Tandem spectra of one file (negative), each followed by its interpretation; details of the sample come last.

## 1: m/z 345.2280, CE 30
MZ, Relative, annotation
59.0138, 1.000, C2H3O2-
69.9271, 0.158, 
87.0087, 0.192, C3H3O3-
113.0613, 0.231, C6H9O2-
114.9058, 0.162, 
115.0310, 0.181, 
141.1239, 0.216, 
261.8385, 0.158, 
269.9154, 0.168, 
What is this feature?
Composition C18H33O6-; not identified further. This scan alone may not settle the call. The spectrum may be mixed. Retention time: 7.0 min.

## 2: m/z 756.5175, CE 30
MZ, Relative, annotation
119.8415, 0.113, 
136.1582, 0.119, 
281.2496, 1.000, C18H33O2-
291.2000, 0.122, C21H25N-•
295.2278, 0.577, C18H31O3-
362.6505, 0.111, 
374.1000, 0.122, 
428.2307, 0.101, 
Best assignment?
Tentatively the lipid PE 36:3;O (C41H76NO9P, [M-H]-). Retention time: 7.0 min.

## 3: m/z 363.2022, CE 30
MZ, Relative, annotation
59.0140, 1.000, C2H3O2-
64.0148, 0.267, 
136.0320, 0.270, 
183.9230, 0.300, 
222.9935, 0.320, 
What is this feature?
Best ion formula, uncertain: C17H31O8-. Retention time: 7.0 min.

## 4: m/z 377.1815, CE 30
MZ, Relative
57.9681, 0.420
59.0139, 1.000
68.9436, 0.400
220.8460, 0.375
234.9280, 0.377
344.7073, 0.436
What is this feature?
Composition C17H29O9-; not identified further. This scan alone may not settle the call. Much of the strong signal is not assigned to this ion. The spectrum may be mixed. Retention time: 7.0 min.

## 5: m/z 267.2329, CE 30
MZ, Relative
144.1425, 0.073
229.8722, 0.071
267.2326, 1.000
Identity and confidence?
Composition C17H31O2-; not identified further. This scan alone may not settle the call. Retention time: 7.0 min.

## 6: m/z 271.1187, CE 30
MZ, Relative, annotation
59.0140, 0.351, C2H3O2-
87.0088, 0.542, C3H3O3- (C10H16O3 lost)
183.1024, 0.250, C10H15O3- (C3H4O3 lost)
193.0782, 0.309, 
271.1186, 1.000, C13H19O6- (precursor)
What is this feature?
Best ion formula, uncertain: C13H19O6-. Retention time: 7.0 min.

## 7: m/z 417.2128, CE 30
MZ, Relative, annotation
59.0138, 1.000, C2H3O2-
62.9086, 0.108, 
87.0086, 0.114, C3H3O3-
240.8915, 0.105, 
Identity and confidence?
Best ion formula, uncertain: C20H33O9-. The spectrum may be mixed. Retention time: 7.0 min.

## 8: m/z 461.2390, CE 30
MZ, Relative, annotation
57.0349, 0.207, C3H5O-
59.0139, 1.000, C2H3O2-
87.0089, 0.228, C3H3O3-
97.0659, 0.322, C6H9O-
110.0377, 0.190, C6H6O2-•
113.0603, 0.236, C6H9O2-
134.1318, 0.180, 
200.0218, 0.239, 
224.8093, 0.181, 
392.8507, 0.203, 
461.2349, 0.214, C22H37O10- (precursor)
Annotation?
Best ion formula, uncertain: C22H37O10-. Retention time: 7.0 min.

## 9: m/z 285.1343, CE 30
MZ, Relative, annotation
59.0138, 1.000, C2H3O2-
87.0092, 0.284, C3H3O3- (C11H18O3 lost)
91.0150, 0.196, 
Best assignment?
Best ion formula, uncertain: C14H21O6-. The spectrum may be mixed. Retention time: 7.0 min.

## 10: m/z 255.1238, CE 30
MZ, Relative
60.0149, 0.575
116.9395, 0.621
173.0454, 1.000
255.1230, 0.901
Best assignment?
Composition C13H19O5-; not identified further. This scan alone may not settle the call. The spectrum may be mixed. Retention time: 7.0 min.

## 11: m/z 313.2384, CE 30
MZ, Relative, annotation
59.0138, 1.000, C2H3O2-
87.0089, 0.328, C3H3O3-
91.0219, 0.399, 
313.2396, 0.500, C18H33O4- (precursor)
Annotation?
Best ion formula, uncertain: C18H33O4-. The spectrum may be mixed. Retention time: 7.0 min.

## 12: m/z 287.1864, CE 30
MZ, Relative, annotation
59.0138, 1.000, C2H3O2-
87.0090, 0.051, C3H3O3-
113.0608, 0.047, C6H9O2- (C9H18O3 lost)
203.9739, 0.073, 
227.9739, 0.127, 
287.1859, 0.051, C15H27O5- (precursor)
What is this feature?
Best ion formula, uncertain: C15H27O5-. Another ion of the same compound would help confirm this. The spectrum may be mixed. Retention time: 7.0 min.

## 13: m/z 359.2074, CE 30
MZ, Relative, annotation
59.0138, 1.000, C2H3O2-
87.0088, 0.101, C3H3O3-
119.0803, 0.096, 
216.0127, 0.096, 
Identity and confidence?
Best ion formula, uncertain: C18H31O7-. The spectrum may be mixed. Retention time: 7.0 min.

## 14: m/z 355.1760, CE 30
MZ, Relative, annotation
59.0139, 1.000, C2H3O2-
99.0443, 0.473, C5H7O2-
264.3024, 0.437, 
Annotation?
Best ion formula, uncertain: C18H27O7-. The spectrum may be mixed. Retention time: 7.0 min.

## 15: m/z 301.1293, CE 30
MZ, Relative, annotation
57.0346, 0.218, C3H5O-
59.0138, 1.000, C2H3O2-
87.0086, 0.245, C3H3O3-
97.1260, 0.184, 
99.0451, 0.239, C5H7O2-
100.0004, 0.202, 
What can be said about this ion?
Best ion formula, uncertain: C14H21O7-. The spectrum may be mixed. Retention time: 7.0 min.

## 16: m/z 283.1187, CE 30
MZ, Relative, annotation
57.0348, 0.719, C3H5O-
83.0504, 1.000, C5H7O-
99.0449, 0.726, C5H7O2- (C9H12O4 lost)
265.1785, 0.609, 
283.1201, 0.634, C14H19O6- (precursor)
Which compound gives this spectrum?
Best ion formula, uncertain: C14H19O6-. The spectrum may be mixed. Retention time: 7.0 min.

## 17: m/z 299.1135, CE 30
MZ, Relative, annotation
55.9506, 0.307, 
59.0140, 1.000, C2H3O2-
87.0091, 0.425, C3H3O3-
99.0453, 0.366, C5H7O2-
111.9978, 0.272, 
217.0035, 0.851, 
Best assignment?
Best ion formula, uncertain: C14H19O7-. This scan alone may not settle the call. The spectrum may be mixed. Retention time: 7.0 min.

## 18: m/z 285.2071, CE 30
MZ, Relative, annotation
59.0141, 1.000, C2H3O2-
73.0296, 0.295, C3H5O2-
87.0089, 0.345, C3H3O3- (C13H26O lost)
227.7487, 0.226, 
267.1998, 0.235, 
285.2086, 0.801, C16H29O4- (precursor)
Identity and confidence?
C16H29O4-; most likely C16H30O4 as [M-H]-. No structure assigned. The spectrum may be mixed. Retention time: 7.0 min.

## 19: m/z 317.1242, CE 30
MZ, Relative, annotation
59.0139, 1.000, C2H3O2-
69.9264, 0.138, 
87.0089, 0.324, C3H3O3-
99.0449, 0.716, C5H7O2-
113.0609, 0.232, C6H9O2-
235.9745, 0.163, 
257.1027, 0.242, C12H17O6- (C2H4O2 lost)
257.1374, 0.187, 
317.1201, 0.170, 
Identity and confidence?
Composition C14H21O8-; not identified further. This scan alone may not settle the call. The spectrum may be mixed. Retention time: 7.0 min.

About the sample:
Sample origin: Caenorhabditis elegans
Mass spectrometer: Thermo Orbitrap ID-X Tribrid
Study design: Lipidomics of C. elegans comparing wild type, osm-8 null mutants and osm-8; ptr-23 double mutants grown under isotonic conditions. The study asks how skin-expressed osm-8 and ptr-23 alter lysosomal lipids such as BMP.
Genotype: osm-8(dr170) mutant
Material: whole worms (day 1 adults)
Time: day 1 adult
Method: negative mode lipidomics, C18
Medium: NGM plates with OP50, 51 mM NaCl
Project: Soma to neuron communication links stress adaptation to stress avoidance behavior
